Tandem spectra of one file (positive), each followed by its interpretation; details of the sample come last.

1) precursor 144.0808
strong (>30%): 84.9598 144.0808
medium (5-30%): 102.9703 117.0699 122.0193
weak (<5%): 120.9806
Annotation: Best ion formula, uncertain: C10H10N+. Some main peaks are unassigned, so the spectrum may be mixed. RT = 101 s

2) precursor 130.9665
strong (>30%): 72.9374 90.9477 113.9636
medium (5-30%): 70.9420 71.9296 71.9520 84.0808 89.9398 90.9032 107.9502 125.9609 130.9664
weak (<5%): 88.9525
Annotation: Reads as inorganic or metal-containing ion. RT = 132 s

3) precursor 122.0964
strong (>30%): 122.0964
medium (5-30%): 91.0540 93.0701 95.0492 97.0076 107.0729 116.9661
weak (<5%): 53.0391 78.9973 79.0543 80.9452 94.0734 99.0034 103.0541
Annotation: Likely formula C8H11N ([M+H]+, ion C8H12N+). RT = 105 s

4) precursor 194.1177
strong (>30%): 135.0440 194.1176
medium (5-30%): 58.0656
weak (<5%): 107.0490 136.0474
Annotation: Tentatively (4-carboxyphenyl)methyl-trimethylazanium, C[N+](C)(C)Cc1ccc(C(=O)O)cc1 (C11H16NO2, [M]+). RT = 73 s.
Peak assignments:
  58.0656 C3H8N+
  107.0490 C7H7O+ loss of C4H9NO
  135.0440 C8H7O2+ loss of C3H9N
  194.1176 C11H16NO2+ (precursor)
Possible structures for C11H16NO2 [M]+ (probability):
  (4-carboxyphenyl)methyl-trimethylazanium, C[N+](C)(C)Cc1ccc(C(=O)O)cc1 (0.58)
  (3-carboxyphenyl)methyl-trimethylazanium, C[N+](C)(C)Cc1cccc(C(=O)O)c1 (0.06)
  other (0.36)

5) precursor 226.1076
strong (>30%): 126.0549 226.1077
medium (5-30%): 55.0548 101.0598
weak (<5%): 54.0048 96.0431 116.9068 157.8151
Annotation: Best ion formula, uncertain: C11H16NO4+. RT = 88 s.
Peak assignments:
  55.0548 C4H7+
  101.0598 C5H9O2+
  126.0549 C6H8NO2+
  226.1077 C11H16NO4+ (precursor)
Possible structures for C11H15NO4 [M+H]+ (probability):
  5-(3-hydroxy-2-methyl-4-oxo-1-pyridinyl)pentanoic acid, Cc1c(O)c(=O)ccn1CCCCC(=O)O (0.35)
  other (0.65)

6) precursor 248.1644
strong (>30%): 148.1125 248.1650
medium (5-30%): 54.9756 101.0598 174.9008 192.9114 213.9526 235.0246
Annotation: Likely formula C15H21NO2 ([M+H]+, ion C15H22NO2+). This scan alone may not settle the call. RT = 146 s.
Peak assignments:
  101.0598 C5H9O2+
  148.1125 C10H14N+
  248.1650 C15H22NO2+ (precursor)

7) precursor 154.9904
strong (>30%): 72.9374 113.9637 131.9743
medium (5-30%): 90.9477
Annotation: Reads as inorganic or metal-containing ion. RT = 111 s

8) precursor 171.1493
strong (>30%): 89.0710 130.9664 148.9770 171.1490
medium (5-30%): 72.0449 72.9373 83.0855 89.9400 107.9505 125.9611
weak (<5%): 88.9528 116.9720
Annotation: Best ion formula, uncertain: C9H19N2O+. Some main peaks are unassigned, so the spectrum may be mixed. RT = 73 s

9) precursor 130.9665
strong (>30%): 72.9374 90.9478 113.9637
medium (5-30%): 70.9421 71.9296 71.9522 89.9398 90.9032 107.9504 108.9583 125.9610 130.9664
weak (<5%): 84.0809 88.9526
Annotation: Reads as inorganic or metal-containing ion. RT = 100 s

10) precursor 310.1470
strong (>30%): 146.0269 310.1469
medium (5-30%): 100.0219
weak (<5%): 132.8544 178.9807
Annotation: Best ion formula, uncertain: C16H24NO3S+. RT = 115 s.
Peak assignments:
  100.0219 C4H6NS+
  146.0269 C5H8NO2S+
  310.1469 C16H24NO3S+ (precursor)
Possible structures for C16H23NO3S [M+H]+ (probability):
  CCC(C)(C)c1ccc(OCC2NC(C(=O)O)CS2)cc1 (0.22)
  Cc1ccc(C(C)(C)C)c(OCC2NC(C(=O)O)CS2)c1 (0.05)
  other (0.73)

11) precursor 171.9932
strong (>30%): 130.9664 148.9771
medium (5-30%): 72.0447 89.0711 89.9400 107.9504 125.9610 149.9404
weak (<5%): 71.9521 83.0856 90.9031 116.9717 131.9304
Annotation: Reads as inorganic or metal-containing ion. RT = 112 s

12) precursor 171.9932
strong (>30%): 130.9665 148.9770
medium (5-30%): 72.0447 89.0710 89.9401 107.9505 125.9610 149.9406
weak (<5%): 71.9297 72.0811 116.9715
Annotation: Reads as inorganic or metal-containing ion. RT = 136 s

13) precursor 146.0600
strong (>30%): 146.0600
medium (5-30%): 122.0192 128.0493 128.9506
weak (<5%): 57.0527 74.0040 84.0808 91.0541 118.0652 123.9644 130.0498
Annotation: The ion is C9H8NO+. RT = 146 s

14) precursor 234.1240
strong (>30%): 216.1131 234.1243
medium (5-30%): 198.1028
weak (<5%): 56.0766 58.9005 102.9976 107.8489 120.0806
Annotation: Best ion formula, uncertain: C12H16N3O2+. RT = 136 s.
Peak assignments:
  120.0806 C8H10N+
  198.1028 C12H12N3+ loss of 2 H2O
  216.1131 C12H14N3O+ loss of H2O
  234.1243 C12H16N3O2+ (precursor)

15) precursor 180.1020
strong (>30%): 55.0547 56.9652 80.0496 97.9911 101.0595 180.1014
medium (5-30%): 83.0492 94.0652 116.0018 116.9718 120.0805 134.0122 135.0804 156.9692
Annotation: The ion is C10H14NO2+. This scan alone may not settle the call. RT = 140 s

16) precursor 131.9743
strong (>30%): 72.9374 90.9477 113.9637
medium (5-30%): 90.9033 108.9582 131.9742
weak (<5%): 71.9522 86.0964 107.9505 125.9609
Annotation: Reads as inorganic or metal-containing ion. RT = 118 s

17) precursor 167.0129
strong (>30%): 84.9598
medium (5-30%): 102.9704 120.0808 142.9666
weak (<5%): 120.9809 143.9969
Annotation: Reads as calcium adduct ion (CaC5H7N2O2+). RT = 85 s

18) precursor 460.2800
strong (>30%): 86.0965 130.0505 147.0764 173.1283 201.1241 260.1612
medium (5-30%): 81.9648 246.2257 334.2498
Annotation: Ranked ion formulas (unconfirmed): C25H38N3O5+ (91% of fragment height). Top candidate: [M+H]+ of C25H37N3O5. Assuming C25H38N3O5+: fragment formulas: 334.2498 C19H32N3O2+, 260.1612 C11H22N3O4+, 201.1241 C9H17N2O3+, 173.1283 C8H17N2O2+, 147.0764 C5H11N2O3+, 130.0505 C5H8NO3+, 86.0965 C5H12N+. RT = 145 s

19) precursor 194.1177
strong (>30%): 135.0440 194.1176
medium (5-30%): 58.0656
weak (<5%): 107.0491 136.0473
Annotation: Tentatively (4-carboxyphenyl)methyl-trimethylazanium, C[N+](C)(C)Cc1ccc(C(=O)O)cc1 (C11H16NO2, [M]+). RT = 104 s.
Peak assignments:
  58.0656 C3H8N+
  107.0491 C7H7O+ loss of C4H9NO
  135.0440 C8H7O2+ loss of C3H9N
  194.1176 C11H16NO2+ (precursor)
Possible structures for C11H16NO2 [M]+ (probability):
  (4-carboxyphenyl)methyl-trimethylazanium, C[N+](C)(C)Cc1ccc(C(=O)O)cc1 (0.58)
  (3-carboxyphenyl)methyl-trimethylazanium, C[N+](C)(C)Cc1cccc(C(=O)O)c1 (0.06)
  other (0.36)

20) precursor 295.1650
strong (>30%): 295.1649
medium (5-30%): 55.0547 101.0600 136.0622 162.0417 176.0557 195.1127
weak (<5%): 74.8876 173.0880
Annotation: The ion is C15H23N2O4+. This scan alone may not settle the call. RT = 127 s.
Peak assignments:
  55.0547 C4H7+
  101.0600 C5H9O2+
  136.0622 C7H8N2O+•
  162.0417 C8H6N2O2+•
  195.1127 C10H15N2O2+
  295.1649 C15H23N2O4+ (precursor)

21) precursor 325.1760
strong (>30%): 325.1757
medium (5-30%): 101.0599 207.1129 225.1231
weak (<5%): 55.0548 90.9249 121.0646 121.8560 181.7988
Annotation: Best ion formula, uncertain: C16H25N2O5+. This scan alone may not settle the call. RT = 143 s.
Peak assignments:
  55.0548 C4H7+
  101.0599 C5H9O2+
  121.0646 C8H9O+
  207.1129 C11H15N2O2+
  225.1231 C11H17N2O3+
  325.1757 C16H25N2O5+ (precursor)

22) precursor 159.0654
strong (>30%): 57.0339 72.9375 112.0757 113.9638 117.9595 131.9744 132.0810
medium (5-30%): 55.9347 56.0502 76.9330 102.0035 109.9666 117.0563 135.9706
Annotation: By mass alone: 57.0339 C3H5O+. RT = 116 s

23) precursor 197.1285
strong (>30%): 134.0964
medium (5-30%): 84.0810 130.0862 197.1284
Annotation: [M+H]+ of C10H16N2O2, probably alpha-Amino-1H-pyrrole-1-hexanoic acid, NC(CCCCn1cccc1)C(=O)O. Likely class: Carboxylic acids and derivatives. RT = 83 s.
Peak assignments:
  84.0810 C5H10N+
  130.0862 C6H12NO2+ from *CCCCC(N)C(=O)O
  134.0964 C9H12N+ loss of CH5NO2
  197.1284 C10H17N2O2+ (precursor)
Possible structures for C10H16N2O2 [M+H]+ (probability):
  alpha-Amino-1H-pyrrole-1-hexanoic acid, NC(CCCCn1cccc1)C(=O)O (0.72)
  other (0.28)

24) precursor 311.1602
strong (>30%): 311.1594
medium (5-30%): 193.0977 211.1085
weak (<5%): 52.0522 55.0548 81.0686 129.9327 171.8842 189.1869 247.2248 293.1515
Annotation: Likely formula C15H22N2O5 ([M+H]+, ion C15H23N2O5+). RT = 138 s.
Peak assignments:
  55.0548 C4H7+
  193.0977 C10H13N2O2+
  211.1085 C10H15N2O3+
  311.1594 C15H23N2O5+ (precursor)

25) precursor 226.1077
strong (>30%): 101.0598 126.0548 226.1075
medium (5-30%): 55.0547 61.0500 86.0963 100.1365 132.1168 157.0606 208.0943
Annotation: Best ion formula, uncertain: C11H16NO4+. RT = 118 s.
Peak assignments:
  55.0547 C4H7+
  86.0963 C5H12N+
  101.0598 C5H9O2+
  126.0548 C6H8NO2+
  226.1075 C11H16NO4+ (precursor)
Possible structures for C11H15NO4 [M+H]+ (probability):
  5-(3-hydroxy-2-methyl-4-oxo-1-pyridinyl)pentanoic acid, Cc1c(O)c(=O)ccn1CCCCC(=O)O (0.35)
  other (0.65)

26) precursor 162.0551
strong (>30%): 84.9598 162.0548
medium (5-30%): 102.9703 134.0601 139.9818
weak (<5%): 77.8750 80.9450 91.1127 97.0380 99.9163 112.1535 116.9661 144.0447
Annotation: Reads as magnesium adduct ion (MgC3H12N3OS+). RT = 126 s

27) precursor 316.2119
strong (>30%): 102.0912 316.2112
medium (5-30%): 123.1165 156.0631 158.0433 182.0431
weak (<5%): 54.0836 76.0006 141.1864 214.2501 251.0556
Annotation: Likely formula C16H29NO5 ([M+H]+, ion C16H30NO5+). This scan alone may not settle the call. RT = 123 s.
Peak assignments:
  102.0912 C5H12NO+
  123.1165 C9H15+
  316.2112 C16H30NO5+ (precursor)

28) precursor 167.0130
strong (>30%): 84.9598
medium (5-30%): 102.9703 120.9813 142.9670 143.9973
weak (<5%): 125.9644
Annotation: Reads as inorganic or metal-containing ion. RT = 110 s

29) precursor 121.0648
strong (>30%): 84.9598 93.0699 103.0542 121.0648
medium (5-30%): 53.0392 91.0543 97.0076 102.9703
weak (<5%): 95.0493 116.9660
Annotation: The ion is C8H9O+. RT = 98 s.
Peak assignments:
  53.0392 C4H5+ loss of C4H4O
  91.0543 C7H7+ loss of CH2O
  93.0699 C7H9+ loss of CO
  103.0542 C8H7+ loss of H2O
  121.0648 C8H9O+ (precursor)

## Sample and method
Species: Rattus norvegicus
Acquired on: Q Exactive
Sample metadata: material: cecum; extract: 50% MeOH; method: C18 reverse phase, positive mode, Q Exactive; setting: site MI
Title: CMI - SEED - Cecum Metabolomics
